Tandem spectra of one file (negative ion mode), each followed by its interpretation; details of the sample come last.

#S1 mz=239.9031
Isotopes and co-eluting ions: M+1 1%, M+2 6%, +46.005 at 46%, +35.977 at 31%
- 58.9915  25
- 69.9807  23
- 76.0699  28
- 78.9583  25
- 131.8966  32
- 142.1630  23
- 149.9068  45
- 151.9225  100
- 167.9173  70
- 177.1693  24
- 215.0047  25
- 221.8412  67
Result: Reads as inorganic or metal-containing ion. (p = 0.80). RT = 13.1 min Collision energy 35.

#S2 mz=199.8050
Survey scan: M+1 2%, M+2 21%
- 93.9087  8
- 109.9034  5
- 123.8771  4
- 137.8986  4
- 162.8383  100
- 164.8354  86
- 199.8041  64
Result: Reads as inorganic or metal-containing ion. (p = 0.80). RT = 13.1 min Collision energy 35.

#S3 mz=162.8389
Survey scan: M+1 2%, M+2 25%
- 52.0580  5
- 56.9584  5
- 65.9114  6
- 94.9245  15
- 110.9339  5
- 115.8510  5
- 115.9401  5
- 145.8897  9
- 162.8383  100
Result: Reads as inorganic or metal-containing ion. (p = 0.65). RT = 13.2 min Collision energy 35.

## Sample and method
Organism: Homo sapiens
MS platform: Thermo Fusion Tribrid Orbitrap
This injection: treatment: after FMT-AID; material: colon biopsy; clinical group: ulcerative colitis; factor: Post-FMT; chromatography: Reversed phase; ACQUITY UPLC CSH C18 (100 x 1 mm, 1.7 um); sample source: Biopsy
Study: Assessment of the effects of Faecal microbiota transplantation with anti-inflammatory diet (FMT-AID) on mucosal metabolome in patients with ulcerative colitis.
